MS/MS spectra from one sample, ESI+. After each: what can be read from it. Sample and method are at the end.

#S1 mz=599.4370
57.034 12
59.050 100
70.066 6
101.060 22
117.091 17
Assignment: [M+H]+ of C30H62O11; a weak lead is CC(O)COC(C)COC(C)COC(C)COC(C)COCC(C)OCC(C)OCC(C)OCC(C)OCC(C)O or something close to it. Class: Organooxygen compounds. Estimated probability 0.52. RT 272 s.
Fragment ions: 117.091 C6H13O2+; 101.060 C5H9O2+; 59.050 C3H7O+; 57.034 C3H5O+
Possible structures for C30H62O11 [M+H]+ (probability): 0.30 PPG (10), CC(O)COC(C)COC(C)COC(C)COC(C)COC(C)COC(C)COC(C)COC(C)COC(C)CO; 0.13 CC(O)COC(C)COC(C)COC(C)COC(C)COCC(C)OCC(C)OCC(C)OCC(C)OCC(C)O; 0.57 other

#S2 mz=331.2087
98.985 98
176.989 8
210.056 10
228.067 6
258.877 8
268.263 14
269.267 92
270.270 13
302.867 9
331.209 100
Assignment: The ion is C15H32NaO6+. This ion alone may not settle the call. RT 272 s.

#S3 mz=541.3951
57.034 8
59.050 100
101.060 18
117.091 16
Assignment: Likely PPG (9), CC(O)COC(C)COC(C)COC(C)COC(C)COC(C)COC(C)COC(C)COC(C)CO (C27H56O10, [M+H]+). Class: Organooxygen compounds. Estimated probability 0.71. RT 272 s.
Fragment ions: 117.091 C6H13O2+; 101.060 C5H9O2+; 59.050 C3H7O+; 57.034 C3H5O+
Possible structures for C27H56O10 [M+H]+ (probability): 0.71 PPG (9), CC(O)COC(C)COC(C)COC(C)COC(C)COC(C)COC(C)COC(C)COC(C)CO; 0.29 other

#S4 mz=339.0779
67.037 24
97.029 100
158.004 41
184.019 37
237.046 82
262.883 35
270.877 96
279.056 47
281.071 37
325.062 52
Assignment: Low-mass fragments fit 97.029 C5H5O2+. No formula scored well. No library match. RT 273 s.

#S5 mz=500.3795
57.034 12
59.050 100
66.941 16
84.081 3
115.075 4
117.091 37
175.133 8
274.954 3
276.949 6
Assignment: Likely PPG (8), CC(O)COC(C)COC(C)COC(C)COC(C)COC(C)COC(C)COC(C)CO (C24H50O9, [M+NH4]+). Estimated probability 0.71. RT 274 s.
Fragment ions: 175.133 C9H19O3+; 117.091 C6H13O2+; 59.050 C3H7O+; 57.034 C3H5O+
Possible structures for C24H50O9 [M+NH4]+ (probability): 0.71 PPG (8), CC(O)COC(C)COC(C)COC(C)COC(C)COC(C)COC(C)COC(C)CO; 0.06 CC(O)COC(C)COC(C)COC(C)COCC(C)OCC(C)OCC(C)OCC(C)O; 0.23 other

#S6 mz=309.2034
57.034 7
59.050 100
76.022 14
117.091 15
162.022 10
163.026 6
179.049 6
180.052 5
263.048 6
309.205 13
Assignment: Best ion formula, uncertain: C16H30NaO4+. The call may need more than this one scan. Estimated probability 0.67. RT 274 s.
Fragment ions: 309.205 precursor; 117.091 C6H13O2+; 59.050 C3H7O+; 57.034 C3H5O+

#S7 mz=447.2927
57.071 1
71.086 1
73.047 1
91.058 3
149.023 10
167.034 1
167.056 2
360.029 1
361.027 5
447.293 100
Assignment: The ion is C21H44NaO8+. This ion alone may not settle the call. RT 274 s.

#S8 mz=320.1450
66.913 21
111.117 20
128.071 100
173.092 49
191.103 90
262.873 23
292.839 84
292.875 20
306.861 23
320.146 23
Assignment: [M+H]+ of C12H21N3O7; a weak lead is gamma-glutamyl-meso-diaminopimelic acid, NC(CCCC(NC(=O)CCC(N)C(=O)O)C(=O)O)C(=O)O or something close to it. Class: Carboxylic acids and derivatives. Estimated probability 0.51. RT 275 s.
Fragment ions: 320.146 precursor; 191.103 C7H15N2O4+; 173.092 C7H13N2O3+; 128.071 C6H10NO2+; 111.117 C8H15+
Possible structures for C12H21N3O7 [M+H]+ (probability): 0.33 gamma-glutamyl-meso-diaminopimelic acid, NC(CCCC(NC(=O)CCC(N)C(=O)O)C(=O)O)C(=O)O; 0.67 other

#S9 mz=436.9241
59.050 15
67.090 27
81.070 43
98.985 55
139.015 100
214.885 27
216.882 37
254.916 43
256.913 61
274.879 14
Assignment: Likely inorganic or metal-containing ion. Estimated probability 0.80. RT 275 s.

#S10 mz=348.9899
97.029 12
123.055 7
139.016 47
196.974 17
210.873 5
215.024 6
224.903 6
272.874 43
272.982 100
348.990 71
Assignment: The ion is C9H18Cl3NaO4P+. RT 276 s.

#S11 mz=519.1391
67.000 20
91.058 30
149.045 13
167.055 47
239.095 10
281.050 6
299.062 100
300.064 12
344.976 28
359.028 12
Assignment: Likely siloxane background ion. Estimated probability 0.95. RT 277 s.

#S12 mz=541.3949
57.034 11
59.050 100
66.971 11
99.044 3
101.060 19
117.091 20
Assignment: Likely PPG (9), CC(O)COC(C)COC(C)COC(C)COC(C)COC(C)COC(C)COC(C)COC(C)CO (C27H56O10, [M+H]+). Estimated probability 0.71. RT 278 s.
Fragment ions: 117.091 C6H13O2+; 101.060 C5H9O2+; 59.050 C3H7O+; 57.034 C3H5O+
Possible structures for C27H56O10 [M+H]+ (probability): 0.71 PPG (9), CC(O)COC(C)COC(C)COC(C)COC(C)COC(C)COC(C)COC(C)COC(C)CO; 0.29 other

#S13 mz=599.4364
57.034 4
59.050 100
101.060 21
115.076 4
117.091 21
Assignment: [M+H]+ of C30H62O11; a weak lead is CC(O)COC(C)COC(C)COC(C)COC(C)COCC(C)OCC(C)OCC(C)OCC(C)OCC(C)O or something close to it. Estimated probability 0.52. RT 278 s.
Fragment ions: 117.091 C6H13O2+; 101.060 C5H9O2+; 59.050 C3H7O+; 57.034 C3H5O+
Possible structures for C30H62O11 [M+H]+ (probability): 0.30 PPG (10), CC(O)COC(C)COC(C)COC(C)COC(C)COC(C)COC(C)COC(C)COC(C)COC(C)CO; 0.13 CC(O)COC(C)COC(C)COC(C)COC(C)COCC(C)OCC(C)OCC(C)OCC(C)OCC(C)O; 0.57 other

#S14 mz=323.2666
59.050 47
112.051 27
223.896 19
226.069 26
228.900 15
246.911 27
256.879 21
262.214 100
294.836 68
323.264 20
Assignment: Best ion formula, uncertain: C17H36N2NaO2+. RT 278 s.

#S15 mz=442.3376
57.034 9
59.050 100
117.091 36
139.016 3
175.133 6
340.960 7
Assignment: Likely PPG (7), CC(O)COC(C)COC(C)COC(C)COC(C)COC(C)COC(C)CO (C21H44O8, [M+NH4]+). Estimated probability 0.83. RT 279 s.
Fragment ions: 175.133 C9H19O3+; 117.091 C6H13O2+; 59.050 C3H7O+; 57.034 C3H5O+
Possible structures for C21H44O8 [M+NH4]+ (probability): 0.83 PPG (7), CC(O)COC(C)COC(C)COC(C)COC(C)COC(C)COC(C)CO; 0.03 CC(O)COCC(C)OCC(C)OCC(C)OCC(C)OCC(C)OCC(C)O; 0.14 other

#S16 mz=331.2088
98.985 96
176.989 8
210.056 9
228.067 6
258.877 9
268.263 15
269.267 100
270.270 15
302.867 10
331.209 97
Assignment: The ion is C15H32NaO6+. This ion alone may not settle the call. RT 279 s.

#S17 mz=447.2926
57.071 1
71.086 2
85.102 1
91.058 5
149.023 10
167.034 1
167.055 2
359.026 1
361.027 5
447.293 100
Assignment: The ion is C21H44NaO8+. This ion alone may not settle the call. RT 280 s.

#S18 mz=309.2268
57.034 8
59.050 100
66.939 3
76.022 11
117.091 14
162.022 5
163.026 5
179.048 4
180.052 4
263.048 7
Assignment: Ion C15H33O6+, likely [M+H]+ of C15H32O6; structure open. A better scan would help confirm this. Estimated probability 0.92. RT 280 s.
Fragment ions: 117.091 C6H13O2+; 59.050 C3H7O+; 57.034 C3H5O+

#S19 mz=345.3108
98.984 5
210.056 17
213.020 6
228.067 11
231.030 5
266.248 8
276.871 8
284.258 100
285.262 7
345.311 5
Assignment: Formula candidates: C19H41N2O3+ (score 0.17, explains 32%). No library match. RT 281 s.

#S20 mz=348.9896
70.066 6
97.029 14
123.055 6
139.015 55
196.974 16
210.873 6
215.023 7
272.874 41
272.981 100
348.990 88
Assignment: The ion is C9H18Cl3NaO4P+. RT 281 s.

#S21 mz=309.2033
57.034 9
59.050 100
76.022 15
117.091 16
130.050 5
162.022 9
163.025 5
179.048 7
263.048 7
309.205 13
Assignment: Best ion formula, uncertain: C16H30NaO4+. The call may need more than this one scan. Estimated probability 0.66. RT 282 s.
Fragment ions: 309.205 precursor; 117.091 C6H13O2+; 59.050 C3H7O+; 57.034 C3H5O+

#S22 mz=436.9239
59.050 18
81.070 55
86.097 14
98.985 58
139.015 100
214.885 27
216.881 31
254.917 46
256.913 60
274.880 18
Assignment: Likely inorganic or metal-containing ion. Estimated probability 0.80. RT 282 s.

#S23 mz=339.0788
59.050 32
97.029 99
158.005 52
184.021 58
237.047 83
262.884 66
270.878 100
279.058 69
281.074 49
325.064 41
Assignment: Best ion formula, uncertain: C10H19N4O5S2+. This ion alone may not settle the call. RT 283 s.

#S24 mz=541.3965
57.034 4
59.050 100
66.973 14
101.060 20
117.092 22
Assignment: Best ion formula, uncertain: C27H57O10+. This ion alone may not settle the call. Estimated probability 0.51. RT 283 s.
Fragment ions: 117.092 C6H13O2+; 101.060 C5H9O2+; 59.050 C3H7O+; 57.034 C3H5O+

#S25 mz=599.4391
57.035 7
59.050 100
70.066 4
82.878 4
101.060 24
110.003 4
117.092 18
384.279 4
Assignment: Low-mass fragments fit 117.092 C6H13O2+, 101.060 C5H9O2+. No formula scored well. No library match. RT 284 s.

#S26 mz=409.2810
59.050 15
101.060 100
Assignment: Low-mass fragments fit 101.060 C5H9O2+. Formula candidates: C21H37N4O4+ (score 0.11, explains 36%). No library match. RT 285 s.

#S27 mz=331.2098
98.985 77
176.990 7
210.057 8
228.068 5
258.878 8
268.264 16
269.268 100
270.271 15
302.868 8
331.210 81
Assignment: Best ion formula, uncertain: C15H32NaO6+. This ion alone may not settle the call. RT 285 s.

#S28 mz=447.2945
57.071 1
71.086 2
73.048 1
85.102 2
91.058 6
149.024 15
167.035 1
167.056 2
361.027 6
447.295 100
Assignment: Best ion formula, uncertain: C21H44NaO8+. This ion alone may not settle the call. RT 285 s.

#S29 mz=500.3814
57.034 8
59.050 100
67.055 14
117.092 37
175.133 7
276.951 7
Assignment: Likely PPG (8), CC(O)COC(C)COC(C)COC(C)COC(C)COC(C)COC(C)COC(C)CO (C24H50O9, [M+NH4]+). Estimated probability 0.71. RT 286 s.
Fragment ions: 175.133 C9H19O3+; 117.092 C6H13O2+; 67.055 C5H7+; 59.050 C3H7O+; 57.034 C3H5O+
Possible structures for C24H50O9 [M+NH4]+ (probability): 0.71 PPG (8), CC(O)COC(C)COC(C)COC(C)COC(C)COC(C)COC(C)COC(C)CO; 0.06 CC(O)COC(C)COC(C)COC(C)COCC(C)OCC(C)OCC(C)OCC(C)O; 0.23 other

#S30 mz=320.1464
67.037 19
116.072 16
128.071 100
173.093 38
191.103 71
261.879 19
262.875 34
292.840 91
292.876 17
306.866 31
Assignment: [M+H]+ of C12H21N3O7; a weak lead is gamma-glutamyl-meso-diaminopimelic acid, NC(CCCC(NC(=O)CCC(N)C(=O)O)C(=O)O)C(=O)O or something close to it. Class: Carboxylic acids and derivatives. Estimated probability 0.51. RT 286 s.
Fragment ions: 191.103 C7H15N2O4+; 173.093 C7H13N2O3+; 128.071 C6H10NO2+; 116.072 C5H10NO2+
Possible structures for C12H21N3O7 [M+H]+ (probability): 0.33 gamma-glutamyl-meso-diaminopimelic acid, NC(CCCC(NC(=O)CCC(N)C(=O)O)C(=O)O)C(=O)O; 0.67 other

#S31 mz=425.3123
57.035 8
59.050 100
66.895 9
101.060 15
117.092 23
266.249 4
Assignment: Low-mass fragments fit 117.092 C6H13O2+, 101.060 C5H9O2+. No formula scored well. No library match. RT 287 s.

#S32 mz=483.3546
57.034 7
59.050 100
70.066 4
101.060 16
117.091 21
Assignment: [M+H]+ of C24H50O9; best candidate, uncertain: PPG (8), CC(O)COC(C)COC(C)COC(C)COC(C)COC(C)COC(C)COC(C)CO. Class: Organooxygen compounds. Estimated probability 0.58. RT 288 s.
Fragment ions: 117.091 C6H13O2+; 101.060 C5H9O2+; 59.050 C3H7O+; 57.034 C3H5O+
Possible structures for C24H50O9 [M+H]+ (probability): 0.58 PPG (8), CC(O)COC(C)COC(C)COC(C)COC(C)COC(C)COC(C)COC(C)CO; 0.42 other

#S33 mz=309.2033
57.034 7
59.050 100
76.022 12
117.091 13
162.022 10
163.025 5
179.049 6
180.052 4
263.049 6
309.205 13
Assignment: Best ion formula, uncertain: C16H30NaO4+. The call may need more than this one scan. Estimated probability 0.67. RT 289 s.
Fragment ions: 309.205 precursor; 117.091 C6H13O2+; 59.050 C3H7O+; 57.034 C3H5O+

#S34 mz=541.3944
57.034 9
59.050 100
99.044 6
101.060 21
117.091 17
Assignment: Likely PPG (9), CC(O)COC(C)COC(C)COC(C)COC(C)COC(C)COC(C)COC(C)COC(C)CO (C27H56O10, [M+H]+). Estimated probability 0.71. RT 289 s.
Fragment ions: 117.091 C6H13O2+; 101.060 C5H9O2+; 99.044 C5H7O2+; 59.050 C3H7O+; 57.034 C3H5O+
Possible structures for C27H56O10 [M+H]+ (probability): 0.71 PPG (9), CC(O)COC(C)COC(C)COC(C)COC(C)COC(C)COC(C)COC(C)COC(C)CO; 0.29 other

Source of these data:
Sample origin: Bathymodiolus brooksi
Instrument: Q Exactive
Study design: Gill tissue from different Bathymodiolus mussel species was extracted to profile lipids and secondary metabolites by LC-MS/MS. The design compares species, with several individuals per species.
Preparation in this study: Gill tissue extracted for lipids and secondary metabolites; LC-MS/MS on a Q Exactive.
Material: gill tissue
Data set: Bathymodiolus comp
Repository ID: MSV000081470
